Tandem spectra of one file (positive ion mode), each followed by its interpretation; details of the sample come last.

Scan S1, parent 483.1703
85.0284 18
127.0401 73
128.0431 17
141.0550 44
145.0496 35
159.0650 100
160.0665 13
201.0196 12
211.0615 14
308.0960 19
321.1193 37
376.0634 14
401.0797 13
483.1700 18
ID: Neutral losses: C12H20O10 to 159.0650. Small ions: 141.0550 C7H9O3+, 127.0401 C6H7O3+, 85.0284 C4H5O2+. Observed at 2.1 min.

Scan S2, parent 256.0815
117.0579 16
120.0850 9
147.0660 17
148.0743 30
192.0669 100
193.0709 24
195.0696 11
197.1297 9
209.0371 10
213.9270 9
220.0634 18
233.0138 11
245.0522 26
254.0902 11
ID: Tentative composition C11H14NO6+. This ion alone may not settle the call. Observed at 2.2 min.

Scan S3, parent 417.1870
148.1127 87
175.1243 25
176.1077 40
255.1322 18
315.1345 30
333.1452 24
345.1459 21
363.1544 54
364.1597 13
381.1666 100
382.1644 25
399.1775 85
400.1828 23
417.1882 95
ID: Formula candidates: C18H29N2O9+, score 0.64. The first would be C18H28N2O9 as [M+H]+. If C18H29N2O9+: main product ions: 399.1775 C18H27N2O8+, 381.1666 C18H25N2O7+, 363.1544 C18H23N2O6+, 345.1459 C18H21N2O5+, 333.1452 C17H21N2O5+, 315.1345 C17H19N2O4+, 176.1077 C11H14NO+, 175.1243 C11H15N2+, 148.1127 C10H14N+. Neutral losses: H2O to 399.1775, 2 H2O to 381.1666, 3 H2O to 363.1544, C6H10O5 to 255.1322. Observed at 2.2 min.

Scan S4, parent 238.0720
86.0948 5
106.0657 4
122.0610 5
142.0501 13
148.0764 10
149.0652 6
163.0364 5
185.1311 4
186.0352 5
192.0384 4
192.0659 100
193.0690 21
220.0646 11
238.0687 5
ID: Likely formula C11H11NO5 ([M+H]+, ion C11H12NO5+). Observed at 2.2 min.
Fragment ions: 106.0657 C7H8N+; 122.0610 C7H8NO+; 142.0501 C6H8NO3+ (loss of C5H4O2); 148.0764 C9H10NO+ (loss of C2H2O4); 192.0659 C10H10NO3+ (loss of CH2O2); 238.0687 C11H12NO5+ (precursor)

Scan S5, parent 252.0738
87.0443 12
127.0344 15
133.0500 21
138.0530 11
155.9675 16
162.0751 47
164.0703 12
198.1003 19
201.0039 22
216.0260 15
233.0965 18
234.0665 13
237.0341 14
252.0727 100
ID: Tentative composition C9H10N5O4+. May be an in-source fragment. Observed at 2.2 min.

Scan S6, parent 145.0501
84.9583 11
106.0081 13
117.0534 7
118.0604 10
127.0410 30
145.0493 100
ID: Tentative composition C6H9O4+. May be an in-source fragment. Observed at 2.3 min.

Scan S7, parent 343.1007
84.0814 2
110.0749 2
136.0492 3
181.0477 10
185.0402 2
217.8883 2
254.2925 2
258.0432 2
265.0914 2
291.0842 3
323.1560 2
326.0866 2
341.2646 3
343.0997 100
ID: Neutral losses: C6H10O5 to 181.0477. Small ions: 84.0814 C5H10N+. Observed at 2.3 min.

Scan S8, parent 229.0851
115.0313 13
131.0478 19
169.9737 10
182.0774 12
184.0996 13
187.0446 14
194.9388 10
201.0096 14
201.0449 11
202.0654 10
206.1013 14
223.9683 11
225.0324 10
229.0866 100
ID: Tentative composition C14H13O3+. The call may need more than this one scan. Observed at 2.3 min.

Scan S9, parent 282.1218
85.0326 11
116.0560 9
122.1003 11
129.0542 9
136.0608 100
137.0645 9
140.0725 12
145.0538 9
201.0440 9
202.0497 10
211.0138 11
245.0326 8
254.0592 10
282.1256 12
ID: Tentative composition C11H16N5O4+. A better scan would help confirm this. Observed at 2.3 min.
Fragment ions: 129.0542 C6H9O3+; 136.0608 C4H10NO4+

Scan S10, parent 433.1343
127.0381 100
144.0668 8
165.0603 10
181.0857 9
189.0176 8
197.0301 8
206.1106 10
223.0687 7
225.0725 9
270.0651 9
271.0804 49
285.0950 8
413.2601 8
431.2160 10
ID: Composition C18H25O12+; not identified further. A better scan would help confirm this. Observed at 2.4 min.

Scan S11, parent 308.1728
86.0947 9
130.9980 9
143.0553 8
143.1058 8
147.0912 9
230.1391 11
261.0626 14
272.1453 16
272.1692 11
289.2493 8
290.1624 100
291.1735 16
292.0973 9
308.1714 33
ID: Formula candidates: C14H22N5O3+, score 0.23. Neutral losses: H2O to 290.1624. Small ions: 147.0912 C9H11N2+. Observed at 2.5 min.

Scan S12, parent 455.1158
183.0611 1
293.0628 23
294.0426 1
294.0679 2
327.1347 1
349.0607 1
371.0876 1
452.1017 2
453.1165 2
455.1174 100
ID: Likely formula C18H24O12 ([M+Na]+, ion C18H24NaO12+). A better scan would help confirm this. Observed at 2.6 min.
Possible structures for C18H24O12 [M+Na]+ (probability): Griselinoside, COC(=O)C1=COC(OC2OC(CO)C(O)C(O)C2O)C2C(C(=O)OC)CC(=O)C12, p=20%; Asperulosidic acid, CC(=O)OCC1=CC(O)C2C(C(=O)O)=COC(OC3OC(CO)C(O)C(O)C3O)C12, p=5%; CC(=O)OCC1OC2C(OC(C)=O)C(OC(C)=O)OC2C(OC(C)=O)C1OC(C)=O, p=4%; not listed, p=71%
Fragment ions: 293.0628 C12H14NaO7+; 455.1174 C18H24NaO12+ (precursor)

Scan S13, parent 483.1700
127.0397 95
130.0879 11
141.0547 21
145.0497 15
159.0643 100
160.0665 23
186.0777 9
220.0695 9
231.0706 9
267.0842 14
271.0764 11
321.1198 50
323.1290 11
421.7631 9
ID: Tentative composition C19H31O14+. A better scan would help confirm this. Observed at 2.6 min.
Fragment ions: 127.0397 C6H7O3+; 141.0547 C7H9O3+; 145.0497 C6H9O4+; 231.0706 C6H15O9+; 321.1198 C13H21O9+

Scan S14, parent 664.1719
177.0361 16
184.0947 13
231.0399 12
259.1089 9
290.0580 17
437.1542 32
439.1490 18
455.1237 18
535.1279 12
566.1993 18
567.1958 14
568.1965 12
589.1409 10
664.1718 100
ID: Neutral losses: C2H5NO2 to 589.1409, C5H7NO3 to 535.1279. Observed at 2.6 min.

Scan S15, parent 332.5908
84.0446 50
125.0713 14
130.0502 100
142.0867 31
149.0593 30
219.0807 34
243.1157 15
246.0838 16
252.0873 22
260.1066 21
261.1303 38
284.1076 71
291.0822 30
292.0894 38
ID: Small ions: 130.0502 C5H8NO3+, 125.0713 C6H9N2O+, 84.0446 C4H6NO+. Observed at 2.7 min.

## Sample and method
Source: Mus musculus
Mass spectrometer: Bruker impact HD (Q-TOF)
Preparation in this study: Tissue and biofluid extracts analysed by LC-MS/MS on a Bruker impact HD Q-TOF.
Run details: treatment: saline (vehicle control); material: maternal liver; time: embryonic day 17.5
Study: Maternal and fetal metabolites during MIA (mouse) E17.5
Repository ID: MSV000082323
